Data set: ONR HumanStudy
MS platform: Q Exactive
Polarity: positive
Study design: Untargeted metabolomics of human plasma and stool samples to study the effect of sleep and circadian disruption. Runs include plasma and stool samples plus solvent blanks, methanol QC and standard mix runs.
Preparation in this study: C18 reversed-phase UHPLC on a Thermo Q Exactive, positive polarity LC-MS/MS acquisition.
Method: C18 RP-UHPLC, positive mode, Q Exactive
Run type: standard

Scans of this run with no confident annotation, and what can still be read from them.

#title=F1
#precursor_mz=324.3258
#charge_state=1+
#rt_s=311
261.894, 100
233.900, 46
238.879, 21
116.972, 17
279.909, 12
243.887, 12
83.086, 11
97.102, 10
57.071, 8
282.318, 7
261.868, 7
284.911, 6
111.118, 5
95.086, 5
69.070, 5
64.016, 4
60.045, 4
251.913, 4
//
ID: Unknown.

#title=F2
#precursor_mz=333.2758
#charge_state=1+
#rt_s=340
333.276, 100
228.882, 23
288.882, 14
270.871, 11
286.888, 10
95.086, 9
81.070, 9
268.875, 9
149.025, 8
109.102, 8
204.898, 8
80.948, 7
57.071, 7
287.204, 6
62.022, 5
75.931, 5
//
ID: Peaks explained: 95.086 C7H11+, 81.070 C6H9+. Best ion formula, uncertain: C20H38NaO2+.

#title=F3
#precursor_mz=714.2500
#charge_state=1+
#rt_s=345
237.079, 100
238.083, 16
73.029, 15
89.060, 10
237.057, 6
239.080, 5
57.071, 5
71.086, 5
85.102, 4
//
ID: No confident match or formula.

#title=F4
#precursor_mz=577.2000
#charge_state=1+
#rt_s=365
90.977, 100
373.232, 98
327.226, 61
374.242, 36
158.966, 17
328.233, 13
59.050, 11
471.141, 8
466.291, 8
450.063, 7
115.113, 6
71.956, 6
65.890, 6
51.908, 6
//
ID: Unknown.

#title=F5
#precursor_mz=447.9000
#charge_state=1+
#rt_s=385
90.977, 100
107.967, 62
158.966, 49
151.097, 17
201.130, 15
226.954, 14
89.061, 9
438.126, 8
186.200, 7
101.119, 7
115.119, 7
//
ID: Likely inorganic or metal-containing ion.

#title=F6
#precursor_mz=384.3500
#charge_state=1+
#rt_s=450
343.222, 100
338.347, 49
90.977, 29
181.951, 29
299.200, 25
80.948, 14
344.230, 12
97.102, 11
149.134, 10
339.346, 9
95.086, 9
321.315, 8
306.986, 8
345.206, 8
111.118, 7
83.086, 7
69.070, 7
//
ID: Unknown.

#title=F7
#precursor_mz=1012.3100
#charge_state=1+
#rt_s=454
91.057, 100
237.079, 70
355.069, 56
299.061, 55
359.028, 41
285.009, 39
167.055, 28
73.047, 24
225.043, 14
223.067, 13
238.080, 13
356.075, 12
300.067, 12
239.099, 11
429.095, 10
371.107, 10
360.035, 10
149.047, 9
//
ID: Likely siloxane background ion.

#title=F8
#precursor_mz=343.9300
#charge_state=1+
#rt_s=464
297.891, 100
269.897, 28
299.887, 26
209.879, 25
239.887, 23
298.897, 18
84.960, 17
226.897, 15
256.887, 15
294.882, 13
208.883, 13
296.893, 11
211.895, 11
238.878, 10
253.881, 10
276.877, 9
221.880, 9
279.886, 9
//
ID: Likely inorganic or metal-containing ion.

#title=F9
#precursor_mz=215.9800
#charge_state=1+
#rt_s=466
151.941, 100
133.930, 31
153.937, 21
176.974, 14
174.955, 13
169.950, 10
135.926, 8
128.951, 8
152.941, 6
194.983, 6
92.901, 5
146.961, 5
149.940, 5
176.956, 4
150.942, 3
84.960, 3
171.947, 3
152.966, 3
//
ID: Likely inorganic or metal-containing ion.
